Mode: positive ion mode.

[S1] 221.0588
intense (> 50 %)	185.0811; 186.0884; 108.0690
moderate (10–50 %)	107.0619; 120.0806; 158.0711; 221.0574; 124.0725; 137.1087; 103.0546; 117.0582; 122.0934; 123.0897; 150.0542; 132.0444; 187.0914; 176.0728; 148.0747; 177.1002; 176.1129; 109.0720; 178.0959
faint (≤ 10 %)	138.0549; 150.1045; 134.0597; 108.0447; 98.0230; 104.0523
Likely formula C10H9ClN4 ([M+H]+, ion C10H10ClN4+). Retention time: 0.7 min.
Chance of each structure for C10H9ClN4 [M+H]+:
- Cc1cc2cc3n(c2nn1)N=C(Cl)CC3, p=0.14
- other, p=0.86
Annotated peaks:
- 103.0546 = C8H7+
- 107.0619 = C6H7N2+
- 120.0806 = C8H10N+
- 158.0711 = C9H8N3+
- 185.0811 = C10H9N4+
- 221.0574 = C10H10ClN4+ precursor

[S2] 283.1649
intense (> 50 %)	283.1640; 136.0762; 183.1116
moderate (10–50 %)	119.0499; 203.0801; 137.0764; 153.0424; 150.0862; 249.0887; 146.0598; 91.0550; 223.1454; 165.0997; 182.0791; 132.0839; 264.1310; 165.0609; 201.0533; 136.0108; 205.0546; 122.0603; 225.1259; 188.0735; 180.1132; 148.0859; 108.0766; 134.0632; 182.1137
Ion formula probably C14H23N2O4+. This ion alone may not settle the call. Retention time: 0.7 min.
Annotated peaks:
- 91.0550 = C7H7+
- 119.0499 = C8H7O+
- 122.0603 = C7H8NO+
- 136.0762 = C8H10NO+
- 146.0598 = C9H8NO+
- 182.0791 = C9H12NO3+
- 183.1116 = C9H15N2O2+
- 203.0801 = C11H11N2O2+
- 223.1454 = C12H19N2O2+
- 225.1259 = C11H17N2O3+
- 283.1640 = C14H23N2O4+ precursor

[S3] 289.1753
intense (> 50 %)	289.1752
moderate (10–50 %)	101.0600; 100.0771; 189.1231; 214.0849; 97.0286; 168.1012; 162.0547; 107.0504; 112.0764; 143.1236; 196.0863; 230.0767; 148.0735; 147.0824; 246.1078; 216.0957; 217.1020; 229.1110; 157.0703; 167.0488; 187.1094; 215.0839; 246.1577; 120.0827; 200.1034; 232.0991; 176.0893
Formula candidates: C13H25N2O5+ (score 0.13, explains 55%). Retention time: 1.0 min.

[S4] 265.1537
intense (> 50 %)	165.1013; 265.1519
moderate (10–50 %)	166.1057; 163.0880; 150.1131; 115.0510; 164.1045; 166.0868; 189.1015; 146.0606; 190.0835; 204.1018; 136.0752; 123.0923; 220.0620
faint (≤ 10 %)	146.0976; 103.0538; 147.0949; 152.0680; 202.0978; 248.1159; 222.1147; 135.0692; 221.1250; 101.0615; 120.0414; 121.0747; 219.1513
Likely formula C14H20N2O3 ([M+H]+, ion C14H21N2O3+). A better scan would help confirm this. Retention time: 0.9 min.
Annotated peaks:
- 101.0615 = C5H9O2+
- 103.0538 = C8H7+
- 115.0510 = C4H7N2O2+
- 121.0747 = C7H9N2+
- 123.0923 = C7H11N2+
- 136.0752 = C8H10NO+
- 146.0606 = C9H8NO+
- 146.0976 = C10H12N+
- 150.1131 = C6H16NO3+
- 163.0880 = C9H11N2O+
- 165.1013 = C9H13N2O+
- 166.0868 = C9H12NO2+
- 189.1015 = C11H13N2O+
- 204.1018 = C12H14NO2+
- 219.1513 = C13H19N2O+
- 222.1147 = C12H16NO3+
- 265.1519 = C14H21N2O3+ precursor

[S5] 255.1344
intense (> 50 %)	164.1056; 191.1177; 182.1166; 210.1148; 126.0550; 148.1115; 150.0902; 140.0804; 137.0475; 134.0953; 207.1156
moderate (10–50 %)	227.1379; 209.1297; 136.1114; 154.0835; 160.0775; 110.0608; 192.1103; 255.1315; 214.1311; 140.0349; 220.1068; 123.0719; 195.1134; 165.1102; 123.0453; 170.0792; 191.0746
Ion formula probably C12H19N2O4+. Retention time: 0.8 min.
Annotated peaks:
- 110.0608 = C6H8NO+
- 123.0453 = C7H7O2+
- 126.0550 = C6H8NO2+
- 134.0953 = C9H12N+
- 136.1114 = C9H14N+
- 140.0349 = C6H6NO3+
- 148.1115 = C10H14N+
- 150.0902 = C9H12NO+
- 160.0775 = C10H10NO+
- 164.1056 = C10H14NO+
- 182.1166 = C10H16NO2+
- 191.1177 = C11H15N2O+
- 195.1134 = C10H15N2O2+
- 209.1297 = C11H17N2O2+
- 210.1148 = C11H16NO3+
- 227.1379 = C11H19N2O3+
- 255.1315 = C12H19N2O4+ precursor

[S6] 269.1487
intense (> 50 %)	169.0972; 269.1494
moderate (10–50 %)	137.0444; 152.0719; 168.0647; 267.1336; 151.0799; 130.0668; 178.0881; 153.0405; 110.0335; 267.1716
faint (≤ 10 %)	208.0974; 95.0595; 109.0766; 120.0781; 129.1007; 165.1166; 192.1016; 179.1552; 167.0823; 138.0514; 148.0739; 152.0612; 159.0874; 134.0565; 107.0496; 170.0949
Ion formula probably C13H21N2O4+. This ion alone may not settle the call. Retention time: 0.6 min.
Annotated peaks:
- 95.0595 = C5H7N2+
- 107.0496 = C7H7O+
- 109.0766 = C6H9N2+
- 129.1007 = C6H13N2O+
- 130.0668 = C9H8N+
- 152.0719 = C8H10NO2+
- 167.0823 = C8H11N2O2+
- 168.0647 = C8H10NO3+
- 169.0972 = C8H13N2O2+
- 170.0949 = C12H12N+
- 178.0881 = C10H12NO2+
- 179.1552 = C11H19N2+
- 192.1016 = C11H14NO2+
- 208.0974 = C11H14NO3+
- 269.1494 = C13H21N2O4+ precursor

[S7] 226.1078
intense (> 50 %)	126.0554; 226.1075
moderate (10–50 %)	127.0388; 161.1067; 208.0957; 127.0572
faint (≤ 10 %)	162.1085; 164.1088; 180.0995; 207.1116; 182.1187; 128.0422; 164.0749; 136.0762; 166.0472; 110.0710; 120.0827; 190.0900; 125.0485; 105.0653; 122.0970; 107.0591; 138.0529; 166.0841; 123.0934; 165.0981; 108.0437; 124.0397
Likely formula C11H15NO4 ([M+H]+, ion C11H16NO4+). Retention time: 0.8 min.
Annotated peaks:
- 108.0437 = C6H6NO+
- 120.0827 = C8H10N+
- 122.0970 = C8H12N+
- 124.0397 = C6H6NO2+
- 126.0554 = C6H8NO2+
- 127.0388 = C6H7O3+
- 136.0762 = C8H10NO+
- 164.1088 = C10H14NO+
- 182.1187 = C10H16NO2+
- 208.0957 = C11H14NO3+
- 226.1075 = C11H16NO4+ precursor

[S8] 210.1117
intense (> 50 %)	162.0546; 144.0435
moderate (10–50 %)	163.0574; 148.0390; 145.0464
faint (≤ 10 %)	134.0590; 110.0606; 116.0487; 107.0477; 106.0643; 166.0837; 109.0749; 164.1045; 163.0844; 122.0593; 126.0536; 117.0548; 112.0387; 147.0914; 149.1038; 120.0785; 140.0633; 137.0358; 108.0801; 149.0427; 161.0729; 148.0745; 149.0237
Likely formula C11H15NO3 ([M+H]+, ion C11H16NO3+). Retention time: 0.7 min.
Annotated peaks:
- 106.0643 = C7H8N+
- 107.0477 = C7H7O+
- 110.0606 = C6H8NO+
- 116.0487 = C8H6N+
- 134.0590 = C8H8NO+
- 144.0435 = C9H6NO+
- 148.0390 = C8H6NO2+
- 162.0546 = C9H8NO2+

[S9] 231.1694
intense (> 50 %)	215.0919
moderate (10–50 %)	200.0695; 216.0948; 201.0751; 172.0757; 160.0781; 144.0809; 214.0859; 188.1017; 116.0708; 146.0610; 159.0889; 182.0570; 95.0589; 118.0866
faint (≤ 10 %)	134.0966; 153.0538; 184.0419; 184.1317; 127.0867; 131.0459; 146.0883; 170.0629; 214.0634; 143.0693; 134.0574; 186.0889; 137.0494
Ion formula probably C11H23N2O3+. A better scan would help confirm this. Some main peaks are unassigned, so the spectrum may be mixed. Retention time: 0.8 min.

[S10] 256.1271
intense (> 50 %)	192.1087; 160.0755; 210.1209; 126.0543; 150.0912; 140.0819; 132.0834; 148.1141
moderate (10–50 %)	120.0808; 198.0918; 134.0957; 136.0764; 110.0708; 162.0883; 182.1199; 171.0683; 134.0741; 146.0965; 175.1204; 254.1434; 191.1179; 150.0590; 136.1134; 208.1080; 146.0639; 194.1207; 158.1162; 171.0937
Neutral losses: CH2O2 to 210.1209, C6H10O4 to 110.0708. Retention time: 1.0 min.

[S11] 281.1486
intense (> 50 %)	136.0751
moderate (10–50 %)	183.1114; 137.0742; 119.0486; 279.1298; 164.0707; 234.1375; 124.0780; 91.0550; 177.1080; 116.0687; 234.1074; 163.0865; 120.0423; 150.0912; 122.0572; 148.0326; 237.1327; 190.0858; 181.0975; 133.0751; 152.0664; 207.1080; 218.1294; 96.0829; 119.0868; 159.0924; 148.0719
Likely formula C14H20N2O4 ([M+H]+, ion C14H21N2O4+). Retention time: 0.7 min.
Annotated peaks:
- 91.0550 = C7H7+
- 119.0486 = C8H7O+
- 119.0868 = C9H11+
- 133.0751 = C8H9N2+
- 136.0751 = C8H10NO+
- 150.0912 = C9H12NO+
- 159.0924 = C10H11N2+
- 163.0865 = C9H11N2O+
- 164.0707 = C9H10NO2+
- 181.0975 = C9H13N2O2+
- 183.1114 = C9H15N2O2+
- 190.0858 = C11H12NO2+

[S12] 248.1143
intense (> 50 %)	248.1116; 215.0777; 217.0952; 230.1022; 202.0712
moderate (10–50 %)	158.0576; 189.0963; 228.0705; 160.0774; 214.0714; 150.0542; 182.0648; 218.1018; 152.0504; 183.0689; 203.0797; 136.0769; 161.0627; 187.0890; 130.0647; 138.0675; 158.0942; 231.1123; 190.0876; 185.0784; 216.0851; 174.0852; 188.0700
Formula candidates: C11H22NOS2+ (score 0.11, explains 64%). Neutral losses: H2O to 230.1022, C2H6O to 202.0712. Retention time: 1.0 min.

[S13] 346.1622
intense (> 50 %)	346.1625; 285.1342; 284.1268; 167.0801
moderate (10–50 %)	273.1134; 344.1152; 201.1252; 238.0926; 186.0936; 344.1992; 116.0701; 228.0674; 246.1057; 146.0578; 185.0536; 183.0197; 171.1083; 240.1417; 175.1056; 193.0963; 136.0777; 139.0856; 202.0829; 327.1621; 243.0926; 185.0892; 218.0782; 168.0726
Ion formula probably C19H24NO5+. A better scan would help confirm this. Retention time: 1.2 min.

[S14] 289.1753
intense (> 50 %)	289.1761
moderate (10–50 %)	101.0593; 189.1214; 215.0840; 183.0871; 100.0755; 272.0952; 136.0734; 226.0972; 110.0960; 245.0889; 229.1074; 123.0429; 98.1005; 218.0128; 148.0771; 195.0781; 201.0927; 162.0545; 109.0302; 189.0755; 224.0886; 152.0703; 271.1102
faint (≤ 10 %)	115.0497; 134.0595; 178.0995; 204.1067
No confident match or formula. Retention time: 0.9 min.

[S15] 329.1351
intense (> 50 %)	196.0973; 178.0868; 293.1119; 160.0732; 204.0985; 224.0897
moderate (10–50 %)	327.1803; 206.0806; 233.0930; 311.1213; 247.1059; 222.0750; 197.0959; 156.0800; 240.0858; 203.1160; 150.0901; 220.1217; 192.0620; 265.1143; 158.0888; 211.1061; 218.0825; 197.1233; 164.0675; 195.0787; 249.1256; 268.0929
Likely formula C14H20N2O7 ([M+H]+, ion C14H21N2O7+). Retention time: 0.7 min.
Annotated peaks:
- 150.0901 = C9H12NO+
- 156.0800 = C11H10N+
- 178.0868 = C10H12NO2+
- 195.0787 = C9H11N2O3+
- 196.0973 = C10H14NO3+
- 203.1160 = C12H15N2O+
- 206.0806 = C11H12NO3+
- 211.1061 = C10H15N2O3+
- 218.0825 = C12H12NO3+
- 222.0750 = C11H12NO4+
- 233.0930 = C12H13N2O3+
- 240.0858 = C11H14NO5+
- 247.1059 = C13H15N2O3+
- 249.1256 = C13H17N2O3+
- 293.1119 = C14H17N2O5+
- 311.1213 = C14H19N2O6+

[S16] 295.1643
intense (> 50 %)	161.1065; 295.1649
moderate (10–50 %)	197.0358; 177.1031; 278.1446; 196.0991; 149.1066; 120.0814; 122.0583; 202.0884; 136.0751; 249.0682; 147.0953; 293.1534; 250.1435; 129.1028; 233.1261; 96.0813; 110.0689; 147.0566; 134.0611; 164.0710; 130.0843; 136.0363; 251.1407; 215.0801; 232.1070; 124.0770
Neutral losses: CH3NO to 250.1435, C6H10O4 to 149.1066. Small ions: 96.0813 C6H10N+. Retention time: 0.8 min.

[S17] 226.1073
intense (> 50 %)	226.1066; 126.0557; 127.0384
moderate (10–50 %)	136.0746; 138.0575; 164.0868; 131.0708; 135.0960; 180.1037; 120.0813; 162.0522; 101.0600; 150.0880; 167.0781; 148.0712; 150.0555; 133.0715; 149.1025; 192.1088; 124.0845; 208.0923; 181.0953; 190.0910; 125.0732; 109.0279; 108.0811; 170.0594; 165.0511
Ion formula probably C11H16NO4+. Retention time: 0.6 min.
Annotated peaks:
- 101.0600 = C5H9O2+
- 108.0811 = C7H10N+
- 109.0279 = C6H5O2+
- 120.0813 = C8H10N+
- 126.0557 = C6H8NO2+
- 127.0384 = C6H7O3+
- 131.0708 = C6H11O3+
- 136.0746 = C8H10NO+
- 150.0555 = C8H8NO2+
- 180.1037 = C10H14NO2+
- 226.1066 = C11H16NO4+ precursor

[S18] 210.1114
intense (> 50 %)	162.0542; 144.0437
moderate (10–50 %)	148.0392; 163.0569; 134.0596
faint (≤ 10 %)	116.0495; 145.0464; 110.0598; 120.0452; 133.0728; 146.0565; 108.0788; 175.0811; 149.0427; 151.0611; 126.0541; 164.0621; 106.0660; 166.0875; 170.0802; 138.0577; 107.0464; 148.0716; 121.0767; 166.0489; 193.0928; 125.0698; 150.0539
Likely formula C11H15NO3 ([M+H]+, ion C11H16NO3+). Retention time: 0.8 min.
Annotated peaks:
- 110.0598 = C6H8NO+
- 116.0495 = C8H6N+
- 120.0452 = C7H6NO+
- 134.0596 = C8H8NO+
- 144.0437 = C9H6NO+
- 148.0392 = C8H6NO2+
- 162.0542 = C9H8NO2+

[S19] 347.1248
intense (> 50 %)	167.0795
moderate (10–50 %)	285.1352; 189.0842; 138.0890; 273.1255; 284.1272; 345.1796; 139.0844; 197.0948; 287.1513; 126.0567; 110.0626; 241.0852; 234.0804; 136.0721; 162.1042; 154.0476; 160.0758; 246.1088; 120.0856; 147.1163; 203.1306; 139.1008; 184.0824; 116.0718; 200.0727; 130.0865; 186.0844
Neutral losses: C2H2O3 to 273.1255. Small ions: 126.0567 C6H8NO2+, 116.0718 C5H10NO2+. Retention time: 1.1 min.

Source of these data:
Source: Homo sapiens
Mass spectrometer: maXis
Study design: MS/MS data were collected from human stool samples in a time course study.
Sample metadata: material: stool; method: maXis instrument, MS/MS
Data set: Human Stool Study from Human Stool
MassIVE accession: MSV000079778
